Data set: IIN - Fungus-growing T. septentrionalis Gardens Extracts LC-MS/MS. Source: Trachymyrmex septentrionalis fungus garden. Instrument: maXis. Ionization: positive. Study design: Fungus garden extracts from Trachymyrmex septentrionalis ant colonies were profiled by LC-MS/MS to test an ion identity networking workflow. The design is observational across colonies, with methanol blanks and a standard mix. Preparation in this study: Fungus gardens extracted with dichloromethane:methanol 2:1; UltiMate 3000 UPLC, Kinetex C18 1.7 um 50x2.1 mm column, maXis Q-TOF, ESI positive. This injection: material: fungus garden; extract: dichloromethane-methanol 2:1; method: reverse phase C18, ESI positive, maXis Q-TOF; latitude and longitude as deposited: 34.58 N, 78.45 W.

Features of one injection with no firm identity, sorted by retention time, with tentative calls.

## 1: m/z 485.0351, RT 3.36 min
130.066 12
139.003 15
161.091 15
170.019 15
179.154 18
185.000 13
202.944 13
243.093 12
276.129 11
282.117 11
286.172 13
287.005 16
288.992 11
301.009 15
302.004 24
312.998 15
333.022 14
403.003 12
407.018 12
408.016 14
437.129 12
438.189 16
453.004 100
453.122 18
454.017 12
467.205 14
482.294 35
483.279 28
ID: Tentative composition C22H13O13+. Some main peaks are unassigned, so the spectrum may be mixed.

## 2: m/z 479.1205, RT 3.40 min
145.102 8 C11H13+
173.081 7 C8H13O4+
188.102 7
188.983 9
197.054 8
205.047 11
215.186 9
219.066 8 C12H11O4+
223.038 11
226.090 10
239.170 9
256.010 10
261.075 8 C14H13O5+
264.027 7
273.034 8
275.204 9
287.160 8
302.044 23
309.040 7
317.025 14
317.067 100 C16H13O7+ loss of C6H10O5
318.068 29
325.007 10
328.081 8
333.058 11 C16H13O8+ loss of C6H10O4
340.058 11
354.170 8
386.052 8
ID: Tentative composition C22H23O12+. Class: Flavonoids. Confidence 0.81.

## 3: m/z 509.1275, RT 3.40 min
99.080 7 C6H11O+
136.030 5
149.101 6
156.028 8
162.103 6
173.132 5 C13H17+
175.025 8 C6H7O6+
189.158 5
204.112 6
215.145 5
223.109 5
223.167 5
227.124 6
286.046 5
298.937 7
300.029 5
301.087 7 C20H13O3+
313.154 5
315.064 6 C20H11O4+ loss of C3H14O9
331.046 8 C16H11O8+ loss of C7H14O5
347.075 100 C17H15O8+ loss of C6H10O5
348.082 19
368.141 5
375.094 7 C15H19O11+ loss of C8H6O2
436.091 6
469.191 5
476.007 6
479.266 6
ID: Likely Syringetin-3-O-glucoside, COc1cc(-c2oc3cc(O)cc(O)c3c(=O)c2OC2OC(CO)C(O)C(O)C2O)cc(OC)c1O or a close isomer (C23H24O13, [M+H]+). Confidence 0.75.
Structure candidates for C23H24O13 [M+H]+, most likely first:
  Syringetin-3-O-glucoside, COc1cc(-c2oc3cc(O)cc(O)c3c(=O)c2OC2OC(CO)C(O)C(O)C2O)cc(OC)c1O, p=20%
  none of these, p=80%

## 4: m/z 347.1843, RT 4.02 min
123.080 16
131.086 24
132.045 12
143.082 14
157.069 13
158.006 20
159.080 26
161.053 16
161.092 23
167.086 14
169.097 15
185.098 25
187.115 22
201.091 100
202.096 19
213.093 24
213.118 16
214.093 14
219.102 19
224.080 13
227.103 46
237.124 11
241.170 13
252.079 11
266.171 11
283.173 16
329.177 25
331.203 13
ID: Likely formula C20H26O5 ([M+H]+, ion C20H27O5+). Some main peaks are unassigned, so the spectrum may be mixed.

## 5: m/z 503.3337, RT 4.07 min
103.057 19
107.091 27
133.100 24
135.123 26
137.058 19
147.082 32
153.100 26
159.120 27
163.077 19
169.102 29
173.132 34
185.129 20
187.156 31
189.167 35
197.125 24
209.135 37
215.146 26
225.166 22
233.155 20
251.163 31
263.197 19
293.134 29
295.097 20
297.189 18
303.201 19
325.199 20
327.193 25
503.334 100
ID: Tentative composition C30H47O6+. A better scan would help confirm this. Some main peaks are unassigned, so the spectrum may be mixed.

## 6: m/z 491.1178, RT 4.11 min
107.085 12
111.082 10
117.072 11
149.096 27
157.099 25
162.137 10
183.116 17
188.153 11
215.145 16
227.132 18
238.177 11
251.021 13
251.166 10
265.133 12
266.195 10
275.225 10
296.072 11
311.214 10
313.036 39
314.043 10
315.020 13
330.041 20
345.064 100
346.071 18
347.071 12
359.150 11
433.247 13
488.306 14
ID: Tentative composition C23H23O12+.

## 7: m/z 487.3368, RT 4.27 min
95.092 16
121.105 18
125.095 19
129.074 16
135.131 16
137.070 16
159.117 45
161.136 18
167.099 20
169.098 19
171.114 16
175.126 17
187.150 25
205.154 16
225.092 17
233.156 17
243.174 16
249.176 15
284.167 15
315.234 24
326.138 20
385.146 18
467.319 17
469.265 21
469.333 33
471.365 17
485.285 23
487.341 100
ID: Tentative composition C30H47O5+. A better scan would help confirm this. Some main peaks are unassigned, so the spectrum may be mixed.

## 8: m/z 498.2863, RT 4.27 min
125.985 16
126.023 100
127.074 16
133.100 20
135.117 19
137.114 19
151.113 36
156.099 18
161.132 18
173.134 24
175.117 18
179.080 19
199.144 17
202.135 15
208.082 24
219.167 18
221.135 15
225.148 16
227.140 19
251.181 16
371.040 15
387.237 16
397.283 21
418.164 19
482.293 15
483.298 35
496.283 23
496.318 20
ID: Fragments with one fitting formula: 151.113 C10H15O+, 135.117 C10H15+.

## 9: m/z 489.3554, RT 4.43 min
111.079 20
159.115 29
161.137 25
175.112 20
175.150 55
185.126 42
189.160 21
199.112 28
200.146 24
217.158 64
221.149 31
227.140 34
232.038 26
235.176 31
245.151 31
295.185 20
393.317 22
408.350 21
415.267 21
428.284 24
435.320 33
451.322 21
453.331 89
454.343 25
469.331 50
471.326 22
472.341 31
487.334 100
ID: Tentative composition C30H49O5+. Some main peaks are unassigned, so the spectrum may be mixed.

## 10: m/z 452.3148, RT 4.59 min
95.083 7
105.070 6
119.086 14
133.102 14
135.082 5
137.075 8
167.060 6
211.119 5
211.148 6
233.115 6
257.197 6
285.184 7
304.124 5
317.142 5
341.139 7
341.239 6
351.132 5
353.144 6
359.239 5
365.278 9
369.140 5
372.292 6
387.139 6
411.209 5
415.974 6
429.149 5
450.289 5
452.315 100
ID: Fragments with one fitting formula: 133.102 C10H13+, 119.086 C9H11+, 105.070 C8H9+.

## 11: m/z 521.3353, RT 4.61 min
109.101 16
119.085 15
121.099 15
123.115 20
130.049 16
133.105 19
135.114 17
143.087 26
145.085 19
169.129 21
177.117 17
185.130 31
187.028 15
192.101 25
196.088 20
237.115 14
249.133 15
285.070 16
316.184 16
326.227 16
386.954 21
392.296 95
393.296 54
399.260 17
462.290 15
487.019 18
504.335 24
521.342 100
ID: Losses from the precursor: C5H7NO3 to 392.296. Fragments with one fitting formula: 119.085 C9H11+, 109.101 C8H13+.

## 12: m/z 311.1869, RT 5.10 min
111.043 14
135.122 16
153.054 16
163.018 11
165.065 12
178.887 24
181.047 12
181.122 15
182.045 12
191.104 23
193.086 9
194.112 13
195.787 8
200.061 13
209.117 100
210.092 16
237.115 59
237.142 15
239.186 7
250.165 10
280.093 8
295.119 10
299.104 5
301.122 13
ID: The ion is C17H27O5+. A better scan would help confirm this. Some main peaks are unassigned, so the spectrum may be mixed.

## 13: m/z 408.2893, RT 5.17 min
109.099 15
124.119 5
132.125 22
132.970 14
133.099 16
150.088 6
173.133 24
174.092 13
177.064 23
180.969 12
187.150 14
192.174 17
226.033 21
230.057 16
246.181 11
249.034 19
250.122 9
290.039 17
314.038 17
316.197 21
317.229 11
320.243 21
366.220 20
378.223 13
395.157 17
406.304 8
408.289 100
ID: Tentative composition C27H38NO2+. Some main peaks are unassigned, so the spectrum may be mixed.

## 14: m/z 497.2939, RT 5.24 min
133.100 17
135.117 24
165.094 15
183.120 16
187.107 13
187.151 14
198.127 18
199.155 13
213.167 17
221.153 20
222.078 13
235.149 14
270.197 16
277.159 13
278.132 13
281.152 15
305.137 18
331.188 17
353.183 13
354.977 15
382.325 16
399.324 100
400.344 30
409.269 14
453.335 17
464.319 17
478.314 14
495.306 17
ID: Fragments with one fitting formula: 135.117 C10H15+.

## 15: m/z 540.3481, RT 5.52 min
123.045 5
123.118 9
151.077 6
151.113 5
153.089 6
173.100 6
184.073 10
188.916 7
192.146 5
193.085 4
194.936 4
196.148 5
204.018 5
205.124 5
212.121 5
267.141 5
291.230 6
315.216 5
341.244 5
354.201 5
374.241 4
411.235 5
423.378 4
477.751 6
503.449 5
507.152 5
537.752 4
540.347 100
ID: Fragments with one fitting formula: 151.113 C10H15O+, 123.118 C9H15+, 123.045 C7H7O2+.

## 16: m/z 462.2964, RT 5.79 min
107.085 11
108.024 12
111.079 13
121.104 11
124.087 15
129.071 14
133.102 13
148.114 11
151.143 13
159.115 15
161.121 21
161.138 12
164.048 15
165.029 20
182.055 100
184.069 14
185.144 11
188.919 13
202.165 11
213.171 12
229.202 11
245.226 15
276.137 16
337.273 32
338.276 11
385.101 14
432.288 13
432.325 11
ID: Losses from the precursor: CH2O to 432.288. Fragments with one fitting formula: 133.102 C10H13+.

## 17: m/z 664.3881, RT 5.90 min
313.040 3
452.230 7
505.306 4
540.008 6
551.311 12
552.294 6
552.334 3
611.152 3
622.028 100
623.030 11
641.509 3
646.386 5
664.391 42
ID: The ion is C31H55N5NaO9+. Another ion of the same compound would help confirm this. Some main peaks are unassigned, so the spectrum may be mixed.

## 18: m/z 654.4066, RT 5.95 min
95.082 17
104.109 15
123.114 18
135.118 21 C10H15+
138.051 17
138.094 23
157.057 17
159.108 23
182.166 14
187.105 16
187.148 16 C14H19+
199.111 15 C14H15O+
199.148 21 C15H19+
205.160 19 C14H21O+
217.156 24 C10H21N2O3+
236.201 19 C15H26NO+
239.236 57 C16H31O+
264.200 33
313.275 100 C19H37O3+
323.229 24 C13H31N4O5+
333.220 39
402.235 20
420.249 31 C22H34N3O5+
437.341 19
438.254 25 C17H36N5O8+
473.363 62
474.361 18
474.393 15
ID: Tentative composition C32H56N5O9+. Confidence 0.57.
Structure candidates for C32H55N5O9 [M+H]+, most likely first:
  Stephensiolide E, CCCCCCC=CCCCC(=O)NC1C(=O)NC(CO)C(=O)NC(CO)C(=O)NC(C(C)C)C(=O)NC(C(C)C)C(=O)OC1C, p=29%
  none of these, p=71%

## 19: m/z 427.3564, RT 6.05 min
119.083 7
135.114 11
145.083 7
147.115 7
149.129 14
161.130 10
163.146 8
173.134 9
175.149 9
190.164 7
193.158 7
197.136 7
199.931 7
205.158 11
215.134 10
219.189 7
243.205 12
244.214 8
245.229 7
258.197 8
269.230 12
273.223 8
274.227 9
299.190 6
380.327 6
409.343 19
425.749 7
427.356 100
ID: Tentative composition C29H47O2+.
